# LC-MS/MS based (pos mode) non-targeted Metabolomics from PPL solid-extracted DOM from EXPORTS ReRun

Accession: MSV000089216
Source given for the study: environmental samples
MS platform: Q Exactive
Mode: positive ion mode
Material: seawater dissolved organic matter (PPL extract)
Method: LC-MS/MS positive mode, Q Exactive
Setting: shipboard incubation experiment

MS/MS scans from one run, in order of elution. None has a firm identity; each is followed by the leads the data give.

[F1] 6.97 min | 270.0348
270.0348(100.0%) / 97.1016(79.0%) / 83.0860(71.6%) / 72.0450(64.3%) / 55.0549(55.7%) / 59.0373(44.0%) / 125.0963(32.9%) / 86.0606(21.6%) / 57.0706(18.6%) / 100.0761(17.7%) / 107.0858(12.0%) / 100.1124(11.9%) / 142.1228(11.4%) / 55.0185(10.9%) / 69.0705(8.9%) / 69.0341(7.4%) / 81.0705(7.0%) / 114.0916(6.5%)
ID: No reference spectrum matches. Candidate ion formulas, none certain: C12H13ClNO2S+ (66% of fragment height). Top candidate: [M+H]+ of C12H12ClNO2S. If C12H13ClNO2S+: peaks explained: 107.0858 C8H11+, 100.0761 C5H10NO+, 86.0606 C4H8NO+, 83.0860 C6H11+, 81.0705 C6H9+, 72.0450 C3H6NO+, 69.0705 C5H9+, 69.0341 C4H5O+, 57.0706 C4H9+, 55.0549 C4H7+, 55.0185 C3H3O+.

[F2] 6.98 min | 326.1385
238.0862(100.0%) = C15H12NO2+ loss of C4H8O2 / 167.0854(93.8%) = C13H11+ / 239.0701(69.2%) = C15H11O3+ loss of C4H9NO / 256.0966(49.4%) = C15H14NO3+ loss of C4H6O / 133.0523(48.3%) = C8H7NO+• / 195.0804(42.4%) = C14H11O+ / 105.0338(39.3%) = C7H5O+ / 211.0754(33.7%) = C14H11O2+ / 210.0913(27.9%) = C14H12NO+ / 71.0498(19.7%) = C4H7O+ / 137.0470(14.3%) = C7H7NO2+• / 105.0575(12.7%) = C7H7N+• / 221.0599(12.1%) = C15H9O2+ / 194.0965(9.9%) = C14H12N+ / 74.0970(7.2%) = C4H12N+ / 165.0699(3.9%) / 223.0183(2.9%) / 326.1418(2.9%) = C19H20NO4+ precursor
ID: Likely formula C19H19NO4 ([M+H]+, ion C19H20NO4+). (p = 0.85)

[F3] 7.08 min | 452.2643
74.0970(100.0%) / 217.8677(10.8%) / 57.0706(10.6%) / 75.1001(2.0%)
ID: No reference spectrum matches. Candidate ion formulas, none certain: C24H38NO7+ (52% of fragment height). By mass alone: 74.0970 C4H12N+.

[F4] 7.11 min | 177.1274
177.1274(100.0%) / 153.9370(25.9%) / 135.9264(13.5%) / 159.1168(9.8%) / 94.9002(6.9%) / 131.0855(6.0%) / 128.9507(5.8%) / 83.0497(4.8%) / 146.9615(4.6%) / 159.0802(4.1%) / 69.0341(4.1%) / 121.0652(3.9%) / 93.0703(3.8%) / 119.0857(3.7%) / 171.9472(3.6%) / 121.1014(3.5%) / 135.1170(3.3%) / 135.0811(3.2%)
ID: Likely formula C12H16O ([M+H]+, ion C12H17O+).

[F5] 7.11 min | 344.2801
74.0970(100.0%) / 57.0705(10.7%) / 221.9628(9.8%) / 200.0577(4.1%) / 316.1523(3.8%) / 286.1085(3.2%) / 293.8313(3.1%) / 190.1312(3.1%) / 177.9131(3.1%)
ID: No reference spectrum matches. Candidate ion formulas, none certain: C19H38NO4+ (48% of fragment height). If C19H38NO4+: assigned ions: 74.0970 C4H12N+, 57.0705 C4H9+.

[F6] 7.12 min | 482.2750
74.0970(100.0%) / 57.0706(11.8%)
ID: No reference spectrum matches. Candidate ion formulas, none certain: C25H40NO8+ (54% of fragment height). By mass alone: 74.0970 C4H12N+.

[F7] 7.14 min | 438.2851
74.0970(100.0%) = C4H12N+ / 57.0706(11.0%) = C4H9+ / 218.0387(10.0%) / 303.3281(2.5%)
ID: Tentative composition C24H40NO6+. This scan alone may not settle the call. (p = 0.77)

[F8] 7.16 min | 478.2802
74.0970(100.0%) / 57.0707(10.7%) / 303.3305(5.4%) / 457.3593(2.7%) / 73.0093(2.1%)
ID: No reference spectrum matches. Candidate ion formulas, none certain: C26H40NO7+ (44% of fragment height). By mass alone: 74.0970 C4H12N+.

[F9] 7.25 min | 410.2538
74.0970(100.0%) = C4H12N+ / 57.0706(11.0%) = C4H9+ / 303.3406(4.2%) / 124.1138(3.2%) / 184.1221(2.8%) / 58.9530(2.2%)
ID: Tentative composition C22H36NO6+. This scan alone may not settle the call. (p = 0.84).
Possible structures for C22H35NO6 [M+H]+ (probability): CCCN(C)C(=O)C(Cc1cc(OCC(C)C)c(O)c(OCC(C)C)c1)OC=O: 0.06; CCCCNC(=O)C1OC2OC3(CCCCC3)OC2C2OC3(CCCCC3)OC12: 0.04; not listed: 0.90

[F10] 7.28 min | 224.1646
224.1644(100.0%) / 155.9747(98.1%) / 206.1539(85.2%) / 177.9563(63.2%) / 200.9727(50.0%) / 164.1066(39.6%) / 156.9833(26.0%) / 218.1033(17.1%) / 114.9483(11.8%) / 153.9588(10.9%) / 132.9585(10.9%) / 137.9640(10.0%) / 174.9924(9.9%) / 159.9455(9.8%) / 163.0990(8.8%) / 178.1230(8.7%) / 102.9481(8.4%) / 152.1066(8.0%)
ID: Likely formula C13H21NO2 ([M+H]+, ion C13H22NO2+). Much of the strong signal is not assigned to this ion.

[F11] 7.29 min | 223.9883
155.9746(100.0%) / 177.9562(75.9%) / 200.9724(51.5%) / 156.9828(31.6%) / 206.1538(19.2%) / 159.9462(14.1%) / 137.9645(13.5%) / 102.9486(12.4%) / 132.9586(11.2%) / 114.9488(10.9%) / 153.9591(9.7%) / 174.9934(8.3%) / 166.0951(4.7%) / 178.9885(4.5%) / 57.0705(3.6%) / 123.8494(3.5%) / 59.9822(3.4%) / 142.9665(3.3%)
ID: Reads as inorganic or metal-containing ion. (p = 0.80)

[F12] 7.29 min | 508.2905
74.0970(100.0%) = C4H12N+ / 57.0705(12.4%) = C4H9+ / 116.0539(2.0%)
ID: Tentative composition C27H42NO8+. (p = 0.65)

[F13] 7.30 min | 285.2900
240.2321(100.0%) = C15H30NO+ loss of C2H7N / 285.2898(27.6%) = C17H37N2O+ precursor / 183.1739(6.1%) = C12H23O+ / 239.1418(5.6%) / 225.1266(5.1%) / 197.1319(4.2%) / 222.7624(3.6%) / 57.0705(3.6%) / 183.1162(3.4%) / 157.1004(3.3%) / 240.2609(3.3%) / 95.0855(3.2%) / 222.7413(3.0%) / 86.0969(3.0%) / 239.1043(3.0%) / 195.1167(2.8%) / 93.0700(2.8%) / 171.1167(2.7%)
ID: Likely formula C17H36N2O ([M+H]+, ion C17H37N2O+). This scan alone may not settle the call. (p = 0.83).
Possible structures for C17H36N2O [M+H]+ (probability): N-[3-(Dimethylamino)propyl]dodecanamide, CCCCCCCCCCCC(=O)NCCCN(C)C: 0.15; not listed: 0.85

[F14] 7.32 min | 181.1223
153.0697(100.0%) / 111.0443(60.2%) = C6H7O2+ loss of C5H10 / 181.1222(31.3%) = C11H17O2+ precursor / 121.1013(30.4%) = C9H13+ loss of C2H4O2 / 107.0860(29.1%) = C8H11+ loss of C3H6O2 / 125.0596(23.1%) = C7H9O2+ loss of C4H8 / 135.0806(20.0%) = C9H11O+ loss of C2H6O / 55.0550(19.7%) = C4H7+ / 135.1168(19.5%) = C10H15+ loss of CH2O2 / 152.0624(18.6%) / 93.0703(15.9%) = C7H9+ loss of C4H8O2 / 163.1115(15.2%) = C11H15O+ loss of H2O / 95.0859(14.5%) = C7H11+ loss of C4H6O2 / 145.1011(12.8%) = C11H13+ loss of 2 H2O / 157.9483(12.8%) / 81.0703(12.4%) = C6H9+ / 83.0495(12.2%) = C5H7O+ loss of C6H10O / 111.9685(11.5%)
ID: Likely formula C11H16O2 ([M+H]+, ion C11H17O2+). (p = 0.74)

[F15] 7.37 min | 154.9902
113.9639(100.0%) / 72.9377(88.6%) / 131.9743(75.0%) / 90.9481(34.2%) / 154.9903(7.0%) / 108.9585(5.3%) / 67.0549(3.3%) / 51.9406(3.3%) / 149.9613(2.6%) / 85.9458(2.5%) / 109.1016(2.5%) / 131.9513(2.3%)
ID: Reads as inorganic or metal-containing ion. (p = 0.80)

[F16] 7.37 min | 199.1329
74.0970(100.0%) / 69.0705(96.8%) = C5H9+ / 121.1014(63.6%) = C9H13+ loss of C2H6O3 / 93.0704(49.1%) = C7H9+ / 81.0704(37.4%) = C6H9+ / 55.0549(35.6%) = C4H7+ / 97.1015(32.1%) = C7H13+ / 139.1118(32.0%) = C9H15O+ loss of C2H4O2 / 100.0761(31.5%) / 79.0548(28.9%) = C6H7+ / 95.0859(27.1%) = C7H11+ / 97.0652(25.9%) = C6H9O+ / 181.0648(23.9%) / 83.0498(14.7%) = C5H7O+ / 111.1172(13.6%) = C8H15+ loss of C3H4O3 / 67.0548(13.4%) = C5H7+ / 107.0858(11.6%) = C8H11+ loss of C3H8O3 / 131.0854(9.2%) = C10H11+ loss of CH8O3
ID: The ion is C11H19O3+. (p = 1.00).
Possible structures for C11H20O4 [M+H-H2O]+ (probability): 10-Methoxy-10-oxodecanoic acid, COC(=O)CCCCCCCCC(=O)O: 0.10; not listed: 0.90

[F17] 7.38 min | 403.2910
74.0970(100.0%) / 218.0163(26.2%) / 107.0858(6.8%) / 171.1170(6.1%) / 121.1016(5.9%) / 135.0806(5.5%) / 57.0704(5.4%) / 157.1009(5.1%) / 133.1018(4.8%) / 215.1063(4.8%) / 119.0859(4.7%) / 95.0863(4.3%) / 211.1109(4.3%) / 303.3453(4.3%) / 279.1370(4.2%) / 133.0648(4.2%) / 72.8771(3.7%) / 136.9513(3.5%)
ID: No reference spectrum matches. Candidate ion formulas, none certain: C19H39N4O5+ (63% of fragment height). By mass alone: 171.1170 C13H15+, 135.0806 C9H11O+, 121.1016 C9H13+, 107.0858 C8H11+, 74.0970 C4H12N+, 57.0704 C4H9+.

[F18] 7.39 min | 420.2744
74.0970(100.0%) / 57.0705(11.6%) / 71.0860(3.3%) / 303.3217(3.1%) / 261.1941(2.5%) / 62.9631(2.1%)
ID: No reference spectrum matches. Candidate ion formulas, none certain: C24H38NO5+ (67% of fragment height). By mass alone: 74.0970 C4H12N+.

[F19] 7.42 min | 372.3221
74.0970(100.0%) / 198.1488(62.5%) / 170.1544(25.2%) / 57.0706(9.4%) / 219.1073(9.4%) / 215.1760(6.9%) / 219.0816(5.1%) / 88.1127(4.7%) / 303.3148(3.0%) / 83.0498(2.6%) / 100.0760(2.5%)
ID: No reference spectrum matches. Candidate ion formulas, none certain: C20H42N3O3+ (75% of fragment height). Top candidate: [M+H]+ of C20H41N3O3. If C20H42N3O3+: peaks explained: 215.1760 C11H23N2O2+, 198.1488 C11H20NO2+, 170.1544 C10H20NO+, 88.1127 C5H14N+, 74.0970 C4H12N+, 57.0706 C4H9+.

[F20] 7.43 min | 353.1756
204.1150(100.0%) = C10H19ClNO+ / 232.1098(90.5%) = C11H19ClNO2+ / 122.0733(24.4%) = C5H13ClN+ / 69.0705(19.7%) = C5H9+ / 105.0469(8.2%) = C5H10Cl+ / 353.1753(5.9%) = C16H31Cl2N2O2+ precursor / 85.0653(4.8%) = C5H9O+ / 186.1043(3.1%) / 231.1249(2.4%) / 111.0441(2.0%)
ID: Likely formula C16H30Cl2N2O2 ([M+H]+, ion C16H31Cl2N2O2+). (p = 0.88).
Possible structures for C16H30Cl2N2O2 [M+H]+ (probability): O=C(CCCCC(=O)NCCCCCCl)NCCCCCCl (in silico): 0.14; not listed: 0.86

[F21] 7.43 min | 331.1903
203.1068(100.0%) = C13H15O2+ / 331.1896(58.6%) = C20H27O4+ precursor / 59.0498(14.4%) = C3H7O+ / 267.1737(12.5%) / 285.1848(12.1%) = C19H25O2+ loss of CH2O2 / 215.1062(11.7%) = C14H15O2+ / 219.9666(11.5%) / 313.1799(10.4%) = C20H25O3+ loss of H2O / 227.1425(10.4%) / 171.0810(10.4%) = C12H11O+ / 157.1013(9.7%) = C12H13+ / 171.1166(9.3%) = C13H15+ / 145.0647(8.5%) = C10H9O+ / 211.1106(8.5%) / 183.1159(8.0%) / 197.1325(7.9%) = C15H17+ / 285.1494(7.4%) = C18H21O3+ loss of C2H6O / 229.1221(7.1%) = C15H17O2+
ID: Likely 15-Hydroxy-7-oxodehydroabietic acid, CC(C)(O)c1ccc2c(c1)C(=O)CC1C(C)(C(=O)O)CCCC21C or a close isomer (C20H26O4, [M+H]+). (p = 0.81).
Possible structures for C20H26O4 [M+H]+ (probability): 15-Hydroxy-7-oxodehydroabietic acid, CC(C)(O)c1ccc2c(c1)C(=O)CC1C(C)(C(=O)O)CCCC21C: 0.50; not listed: 0.50

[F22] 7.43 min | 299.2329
198.1489(100.0%) = C11H20NO2+ / 170.1540(89.1%) = C10H20NO+ / 88.1126(12.4%) = C5H14N+ / 71.0861(9.9%) = C5H11+ / 211.1113(6.9%) / 128.0708(6.7%) = C6H10NO2+ / 85.0652(6.3%) = C5H9O+ / 183.1167(6.0%) / 215.1752(6.0%) = C11H23N2O2+ loss of C5H8O / 155.0857(5.1%) = C12H11+ / 57.0705(5.0%) = C4H9+ / 239.1427(4.9%) / 253.1588(4.6%) / 111.0442(4.5%) = C6H7O2+ / 239.1052(4.2%) / 197.0965(3.9%) / 169.1012(3.8%) / 253.1224(3.6%)
ID: Likely formula C16H30N2O3 ([M+H]+, ion C16H31N2O3+). (p = 0.71)

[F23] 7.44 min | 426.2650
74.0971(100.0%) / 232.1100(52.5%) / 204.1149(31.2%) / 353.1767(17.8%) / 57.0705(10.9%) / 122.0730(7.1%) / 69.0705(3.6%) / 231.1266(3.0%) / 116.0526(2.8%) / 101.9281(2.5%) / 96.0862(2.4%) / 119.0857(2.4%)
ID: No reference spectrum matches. No confident formula. By mass alone: 74.0971 C4H12N+, 57.0705 C4H9+.

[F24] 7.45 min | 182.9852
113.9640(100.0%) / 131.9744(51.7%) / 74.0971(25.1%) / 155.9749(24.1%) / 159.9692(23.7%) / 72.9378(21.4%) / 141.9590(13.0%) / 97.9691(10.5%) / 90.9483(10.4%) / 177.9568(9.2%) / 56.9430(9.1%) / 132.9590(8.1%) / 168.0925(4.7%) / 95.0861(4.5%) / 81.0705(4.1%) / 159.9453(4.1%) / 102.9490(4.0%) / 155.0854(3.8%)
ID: Reads as inorganic or metal-containing ion. (p = 0.80)

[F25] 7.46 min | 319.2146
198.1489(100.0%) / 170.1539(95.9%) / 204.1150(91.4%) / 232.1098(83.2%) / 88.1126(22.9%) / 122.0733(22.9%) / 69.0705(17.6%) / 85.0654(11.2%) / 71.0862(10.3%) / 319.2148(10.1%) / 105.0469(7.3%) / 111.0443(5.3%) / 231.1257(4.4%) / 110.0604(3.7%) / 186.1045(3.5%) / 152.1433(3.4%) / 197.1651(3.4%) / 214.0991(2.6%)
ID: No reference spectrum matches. No confident formula. By mass alone: 170.1539 C10H20NO+, 111.0443 C6H7O2+, 88.1126 C5H14N+, 85.0654 C5H9O+, 71.0862 C5H11+, 69.0705 C5H9+.
